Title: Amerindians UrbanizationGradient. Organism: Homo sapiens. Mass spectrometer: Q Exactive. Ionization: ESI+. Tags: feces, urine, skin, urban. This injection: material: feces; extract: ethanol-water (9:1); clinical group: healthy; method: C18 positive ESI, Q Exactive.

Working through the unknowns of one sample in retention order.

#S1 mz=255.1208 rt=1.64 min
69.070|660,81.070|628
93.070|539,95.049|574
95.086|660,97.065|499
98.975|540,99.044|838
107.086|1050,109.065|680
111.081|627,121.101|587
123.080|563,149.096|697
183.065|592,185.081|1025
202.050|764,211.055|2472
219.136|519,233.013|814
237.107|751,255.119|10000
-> Likely formula C11H20O5 ([M+Na]+, ion C11H20NaO5+). A better scan would help confirm this.
Fragment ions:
- 255.119 C11H20NaO5+ precursor
- 185.081 C9H13O4+ loss of C2H7NaO
- 149.096 C10H13O+ loss of CH7NaO4
- 123.080 C8H11O+ loss of C3H9NaO4
- 111.081 C7H11O+ loss of C4H9NaO4
- 109.065 C7H9O+ loss of C4H11NaO4
- 107.086 C8H11+ loss of C3H9NaO5
- 99.044 C5H7O2+ loss of C6H13NaO3
- 97.065 C6H9O+ loss of C5H11NaO4
- 95.086 C7H11+ loss of C4H9NaO5
- 95.049 C6H7O+ loss of C5H13NaO4
- 93.070 C7H9+ loss of C4H11NaO5
- 81.070 C6H9+ loss of C5H11NaO5
- 69.070 C5H9+ loss of C6H11NaO5

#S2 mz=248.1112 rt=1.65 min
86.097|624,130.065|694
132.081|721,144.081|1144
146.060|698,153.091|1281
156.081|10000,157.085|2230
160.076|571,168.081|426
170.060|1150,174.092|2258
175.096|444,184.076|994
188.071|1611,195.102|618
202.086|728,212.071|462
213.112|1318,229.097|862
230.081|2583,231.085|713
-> Tentative composition C13H15N2O3+. What was isolated is the M+1 isotope of that ion.

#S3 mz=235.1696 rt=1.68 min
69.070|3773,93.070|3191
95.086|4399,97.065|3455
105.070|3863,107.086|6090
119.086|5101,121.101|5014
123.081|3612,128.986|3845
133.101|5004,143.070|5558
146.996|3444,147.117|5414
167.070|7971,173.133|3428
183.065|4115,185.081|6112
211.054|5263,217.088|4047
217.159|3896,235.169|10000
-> Composition C15H23O2+; not identified further.
Fragment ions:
- 235.169 C15H23O2+ precursor
- 217.159 C15H21O+ loss of H2O
- 173.133 C13H17+ loss of C2H6O2
- 147.117 C11H15+ loss of C4H8O2
- 123.081 C8H11O+ loss of C7H12O
- 119.086 C9H11+ loss of C6H12O2
- 107.086 C8H11+ loss of C7H12O2
- 105.070 C8H9+ loss of C7H14O2
- 97.065 C6H9O+ loss of C9H14O
- 95.086 C7H11+ loss of C8H12O2
- 93.070 C7H9+ loss of C8H14O2
- 69.070 C5H9+ loss of C10H14O2

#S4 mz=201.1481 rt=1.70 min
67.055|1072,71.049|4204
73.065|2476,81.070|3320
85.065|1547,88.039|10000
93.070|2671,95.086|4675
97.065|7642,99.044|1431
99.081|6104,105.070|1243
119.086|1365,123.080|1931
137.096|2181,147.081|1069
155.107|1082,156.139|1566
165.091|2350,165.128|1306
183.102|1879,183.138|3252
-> Likely formula C11H20O3 ([M+H]+, ion C11H21O3+).
Fragment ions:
- 183.138 C11H19O2+ loss of H2O
- 165.128 C11H17O+ loss of 2 H2O
- 155.107 C9H15O2+ loss of C2H6O
- 137.096 C9H13O+ loss of C2H8O2
- 123.080 C8H11O+ loss of C3H10O2
- 119.086 C9H11+ loss of C2H10O3
- 105.070 C8H9+ loss of C3H12O3
- 99.081 C6H11O+ loss of C5H10O2
- 99.044 C5H7O2+ loss of C6H14O
- 97.065 C6H9O+ loss of C5H12O2
- 95.086 C7H11+ loss of C4H10O3
- 93.070 C7H9+ loss of C4H12O3
- 85.065 C5H9O+ loss of C6H12O2
- 81.070 C6H9+ loss of C5H12O3
- 73.065 C4H9O+ loss of C7H12O2
- 71.049 C4H7O+ loss of C7H14O2
- 67.055 C5H7+ loss of C6H14O3

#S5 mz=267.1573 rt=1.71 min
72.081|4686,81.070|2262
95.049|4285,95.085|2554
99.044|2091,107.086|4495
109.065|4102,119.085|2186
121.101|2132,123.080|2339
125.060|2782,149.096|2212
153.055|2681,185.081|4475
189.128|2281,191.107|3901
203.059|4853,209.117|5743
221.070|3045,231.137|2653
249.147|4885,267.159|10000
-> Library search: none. No confident formula. Mass differences fit H2O to 249.147, 2 H2O to 231.137. Small ions: 119.085 C9H11+, 107.086 C8H11+, 95.085 C7H11+, 81.070 C6H9+, 72.081 C4H10N+.

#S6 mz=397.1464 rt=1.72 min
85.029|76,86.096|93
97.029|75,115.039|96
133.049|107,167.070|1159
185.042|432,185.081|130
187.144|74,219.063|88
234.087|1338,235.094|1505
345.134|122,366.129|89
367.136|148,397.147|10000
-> [M+Na]+ of C17H26O9; a weak lead is Dihydrosyringin, COc1cc(CCCO)cc(OC)c1OC1OC(CO)C(O)C(O)C1O or something close to it.
Chance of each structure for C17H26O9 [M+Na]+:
- 0.41 Dihydrosyringin, COc1cc(CCCO)cc(OC)c1OC1OC(CO)C(O)C(O)C1O
- 0.59 something else
Fragment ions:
- 397.147 C17H26NaO9+ precursor
- 367.136 C16H24NaO8+ loss of CH2O
- 235.094 C11H16NaO4+ loss of C6H10O5
- 234.087 C11H15NaO4+•
- 219.063 C10H12NaO4+ loss of C7H14O5
- 185.081 C9H13O4+
- 185.042 C6H10NaO5+
- 167.070 C9H11O3+
- 133.049 C5H9O4+
- 115.039 C5H7O3+
- 97.029 C5H5O2+
- 85.029 C4H5O2+

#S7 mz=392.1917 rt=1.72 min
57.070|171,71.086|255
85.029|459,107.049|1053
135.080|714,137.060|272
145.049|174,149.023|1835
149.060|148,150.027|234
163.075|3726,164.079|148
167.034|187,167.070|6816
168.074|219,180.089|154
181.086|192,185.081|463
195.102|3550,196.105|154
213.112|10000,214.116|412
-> [M+NH4]+ of C17H26O9; a weak lead is Dihydrosyringin, COc1cc(CCCO)cc(OC)c1OC1OC(CO)C(O)C(O)C1O or something close to it. Likely class: Organooxygen compounds.
Chance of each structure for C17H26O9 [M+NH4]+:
- 0.62 Dihydrosyringin, COc1cc(CCCO)cc(OC)c1OC1OC(CO)C(O)C(O)C1O
- 0.38 something else
Fragment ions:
- 213.112 C11H17O4+ loss of C6H13NO5
- 195.102 C11H15O3+ loss of C6H15NO6
- 185.081 C9H13O4+
- 167.070 C9H11O3+
- 163.075 C10H11O2+
- 149.023 C8H5O3+
- 135.080 C9H11O+
- 107.049 C7H7O+
- 85.029 C4H5O2+

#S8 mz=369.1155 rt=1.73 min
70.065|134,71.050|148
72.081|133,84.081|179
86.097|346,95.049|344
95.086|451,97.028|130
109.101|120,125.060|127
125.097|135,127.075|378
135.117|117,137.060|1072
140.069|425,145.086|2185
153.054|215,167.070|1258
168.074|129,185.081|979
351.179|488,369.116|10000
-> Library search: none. No confident formula. Small ions: 109.101 C8H13+, 95.086 C7H11+, 86.097 C5H12N+, 84.081 C5H10N+, 72.081 C4H10N+, 70.065 C4H8N+. Commonly read as 86.097 (leucine or isoleucine immonium), though other structures fit.

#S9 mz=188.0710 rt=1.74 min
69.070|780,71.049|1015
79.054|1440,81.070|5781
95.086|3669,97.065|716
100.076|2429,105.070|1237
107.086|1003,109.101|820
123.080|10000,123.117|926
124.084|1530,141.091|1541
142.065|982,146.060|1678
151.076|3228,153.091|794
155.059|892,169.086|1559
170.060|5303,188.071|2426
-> Tentative composition C11H10NO2+. May be an in-source fragment. Some main peaks are unassigned, so the spectrum may be mixed.

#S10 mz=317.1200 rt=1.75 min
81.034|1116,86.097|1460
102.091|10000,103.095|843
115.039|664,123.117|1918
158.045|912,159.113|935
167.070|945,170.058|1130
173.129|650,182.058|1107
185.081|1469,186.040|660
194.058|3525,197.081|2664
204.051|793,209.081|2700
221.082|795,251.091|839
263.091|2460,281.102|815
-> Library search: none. No confident formula. Small ions: 123.117 C9H15+, 115.039 C5H7O3+, 86.097 C5H12N+.

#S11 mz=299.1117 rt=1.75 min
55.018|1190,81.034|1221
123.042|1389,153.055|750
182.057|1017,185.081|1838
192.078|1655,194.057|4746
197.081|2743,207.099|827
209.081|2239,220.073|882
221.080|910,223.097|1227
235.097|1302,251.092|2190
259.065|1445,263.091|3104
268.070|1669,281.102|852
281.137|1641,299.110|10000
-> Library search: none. No confident formula. Mass differences fit H2O to 281.102, CH5N to 268.070, 2 H2O to 263.091, CH2O2 + H2O to 235.097. Small ions: 55.018 C3H3O+.

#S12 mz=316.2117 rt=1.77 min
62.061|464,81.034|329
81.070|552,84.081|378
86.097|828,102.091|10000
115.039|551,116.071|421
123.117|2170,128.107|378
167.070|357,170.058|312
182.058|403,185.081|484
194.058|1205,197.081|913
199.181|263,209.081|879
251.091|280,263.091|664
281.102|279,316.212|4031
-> Likely formula C16H29NO5 ([M+H]+, ion C16H30NO5+). A better scan would help confirm this.
Chance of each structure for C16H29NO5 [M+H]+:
- 0.40 COC(=O)CCC(=O)OCCN1C(C)(C)CC(O)CC1(C)C
- 0.04 C=C(CC(=O)OC)OOCCN1C(C)(C)CC(O)CC1(C)C
- 0.56 something else
Fragment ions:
- 316.212 C16H30NO5+ precursor
- 185.081 C9H13O4+ loss of C7H17NO
- 123.117 C9H15+ loss of C7H15NO5
- 116.071 C5H10NO2+
- 115.039 C5H7O3+
- 102.091 C5H12NO+
- 86.097 C5H12N+
- 81.070 C6H9+
- 62.061 C2H8NO+

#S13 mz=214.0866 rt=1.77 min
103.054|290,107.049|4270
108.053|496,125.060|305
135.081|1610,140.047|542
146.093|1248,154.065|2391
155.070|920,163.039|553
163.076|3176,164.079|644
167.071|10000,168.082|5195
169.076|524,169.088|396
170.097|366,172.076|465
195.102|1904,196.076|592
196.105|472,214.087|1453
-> Composition C13H12NO2+; not identified further. A better scan would help confirm this.

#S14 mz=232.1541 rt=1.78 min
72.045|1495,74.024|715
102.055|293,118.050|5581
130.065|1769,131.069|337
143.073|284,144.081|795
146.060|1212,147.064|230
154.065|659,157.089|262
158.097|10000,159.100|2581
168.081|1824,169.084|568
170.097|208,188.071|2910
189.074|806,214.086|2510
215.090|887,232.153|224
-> Tentative composition C11H22NO4+.

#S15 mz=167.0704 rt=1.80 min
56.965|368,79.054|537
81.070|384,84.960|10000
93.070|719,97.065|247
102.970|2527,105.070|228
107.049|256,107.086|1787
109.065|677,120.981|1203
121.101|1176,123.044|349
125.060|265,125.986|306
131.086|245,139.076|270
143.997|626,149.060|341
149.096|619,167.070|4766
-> Tentative composition C9H11O3+. May be an in-source fragment. Some main peaks are unassigned, so the spectrum may be mixed.

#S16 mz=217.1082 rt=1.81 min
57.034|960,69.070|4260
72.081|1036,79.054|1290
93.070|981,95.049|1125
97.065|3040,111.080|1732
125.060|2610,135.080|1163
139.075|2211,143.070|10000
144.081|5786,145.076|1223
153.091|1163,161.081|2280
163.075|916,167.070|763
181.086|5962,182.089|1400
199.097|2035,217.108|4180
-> Likely formula C10H16O5 ([M+H]+, ion C10H17O5+).
Fragment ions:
- 217.108 C10H17O5+ precursor
- 199.097 C10H15O4+ loss of H2O
- 181.086 C10H13O3+ loss of 2 H2O
- 167.070 C9H11O3+ loss of CH6O2
- 163.075 C10H11O2+ loss of 3 H2O
- 161.081 C7H13O4+ loss of C3H4O
- 153.091 C9H13O2+ loss of CH2O2 + H2O
- 143.070 C7H11O3+ loss of C3H6O2
- 139.075 C8H11O2+ loss of C2H6O3
- 135.080 C9H11O+ loss of CH6O4
- 125.060 C7H9O2+ loss of C3H8O3
- 111.080 C7H11O+ loss of C3H6O4
- 97.065 C6H9O+ loss of C4H8O4
- 95.049 C6H7O+ loss of C4H10O4
- 93.070 C7H9+ loss of C3H8O5
- 79.054 C6H7+ loss of C4H10O5
- 69.070 C5H9+ loss of C5H8O5
- 57.034 C3H5O+ loss of C7H12O4

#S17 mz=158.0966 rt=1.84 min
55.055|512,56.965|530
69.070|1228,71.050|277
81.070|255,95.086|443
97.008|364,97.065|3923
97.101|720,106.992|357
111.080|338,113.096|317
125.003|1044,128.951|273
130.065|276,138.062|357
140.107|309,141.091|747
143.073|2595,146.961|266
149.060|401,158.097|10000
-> Tentative composition C11H12N+. A better scan would help confirm this.

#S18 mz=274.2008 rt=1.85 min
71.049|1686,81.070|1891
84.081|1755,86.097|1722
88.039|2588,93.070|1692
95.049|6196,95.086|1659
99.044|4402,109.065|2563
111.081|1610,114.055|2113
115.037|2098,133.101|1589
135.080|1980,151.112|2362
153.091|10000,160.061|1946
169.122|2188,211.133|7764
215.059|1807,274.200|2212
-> Composition C14H28NO4+; not identified further. Likely class: Carboxylic acids and derivatives. A better scan would help confirm this.
Fragment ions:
- 274.200 C14H28NO4+ precursor
- 211.133 C12H19O3+ loss of C2H9NO
- 169.122 C10H17O2+ loss of C4H11NO2
- 160.061 C6H10NO4+ loss of C8H18
- 135.080 C9H11O+ loss of C5H17NO3
- 114.055 C5H8NO2+ loss of C9H20O2
- 111.081 C7H11O+ loss of C7H17NO3
- 109.065 C7H9O+ loss of C7H19NO3
- 99.044 C5H7O2+ loss of C9H21NO2
- 95.086 C7H11+ loss of C7H17NO4
- 95.049 C6H7O+ loss of C8H21NO3
- 93.070 C7H9+ loss of C7H19NO4
- 88.039 C3H6NO2+ loss of C11H22O2
- 86.097 C5H12N+ loss of C9H16O4
- 84.081 C5H10N+ loss of C9H18O4
- 81.070 C6H9+ loss of C8H19NO4
- 71.049 C4H7O+

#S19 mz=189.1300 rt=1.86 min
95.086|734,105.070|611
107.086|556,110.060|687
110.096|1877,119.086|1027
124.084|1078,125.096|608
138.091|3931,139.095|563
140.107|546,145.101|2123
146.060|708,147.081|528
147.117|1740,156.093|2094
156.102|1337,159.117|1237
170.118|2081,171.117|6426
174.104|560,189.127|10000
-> Tentative composition C9H18NO3+. What was isolated is the M+1 isotope of that ion.

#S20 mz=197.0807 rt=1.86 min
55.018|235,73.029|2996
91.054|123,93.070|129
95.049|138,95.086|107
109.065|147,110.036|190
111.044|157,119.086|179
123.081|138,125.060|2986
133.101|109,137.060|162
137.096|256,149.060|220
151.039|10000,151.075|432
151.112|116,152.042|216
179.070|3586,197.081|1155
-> Tentatively beta-Hydroxypropiovanillone, COc1cc(C(=O)CCO)ccc1O (C10H12O4, [M+H]+). Likely class: Organooxygen compounds.
Chance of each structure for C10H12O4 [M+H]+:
- 0.58 beta-Hydroxypropiovanillone, COc1cc(C(=O)CCO)ccc1O
- 0.03 3-hydroxy-1-(3-hydroxy-4-methoxyphenyl)propan-1-one, COc1ccc(C(=O)CCO)cc1O
- 0.39 something else
Fragment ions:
- 197.081 C10H13O4+ precursor
- 179.070 C10H11O3+ loss of H2O
- 151.075 C9H11O2+ loss of CH2O2
- 151.039 C8H7O3+ loss of C2H6O
- 125.060 C7H9O2+ loss of C3H4O2
- 73.029 C3H5O2+ loss of C7H8O2

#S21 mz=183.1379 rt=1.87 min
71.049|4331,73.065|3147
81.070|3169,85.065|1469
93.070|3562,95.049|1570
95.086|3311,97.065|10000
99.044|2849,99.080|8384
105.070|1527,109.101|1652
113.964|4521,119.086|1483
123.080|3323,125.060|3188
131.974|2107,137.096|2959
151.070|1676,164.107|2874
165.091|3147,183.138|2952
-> Likely formula C11H18O2 ([M+H]+, ion C11H19O2+).
Fragment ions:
- 183.138 C11H19O2+ precursor
- 137.096 C9H13O+ loss of C2H6O
- 125.060 C7H9O2+ loss of C4H10
- 123.080 C8H11O+ loss of C3H8O
- 119.086 C9H11+ loss of C2H8O2
- 109.101 C8H13+ loss of C3H6O2
- 105.070 C8H9+ loss of C3H10O2
- 99.080 C6H11O+ loss of C5H8O
- 99.044 C5H7O2+ loss of C6H12
- 97.065 C6H9O+ loss of C5H10O
- 95.086 C7H11+ loss of C4H8O2
- 95.049 C6H7O+ loss of C5H12O
- 93.070 C7H9+ loss of C4H10O2
- 85.065 C5H9O+ loss of C6H10O
- 81.070 C6H9+ loss of C5H10O2
- 73.065 C4H9O+ loss of C7H10O
- 71.049 C4H7O+ loss of C7H12O

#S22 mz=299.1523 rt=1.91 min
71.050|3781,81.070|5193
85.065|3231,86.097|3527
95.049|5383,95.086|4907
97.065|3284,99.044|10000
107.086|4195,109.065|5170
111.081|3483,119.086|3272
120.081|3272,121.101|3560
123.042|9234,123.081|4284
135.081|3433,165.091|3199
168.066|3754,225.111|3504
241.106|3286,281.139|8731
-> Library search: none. Candidate ion formulas, none certain: C16H19N4O2+ (score 0.45, explains 87%). Small ions: 120.081 C8H10N+, 119.086 C9H11+, 107.086 C8H11+, 95.086 C7H11+, 86.097 C5H12N+, 81.070 C6H9+, 71.050 C4H7O+. Commonly read as 120.081 (phenylalanine immonium), 86.097 (leucine or isoleucine immonium), though other structures fit.
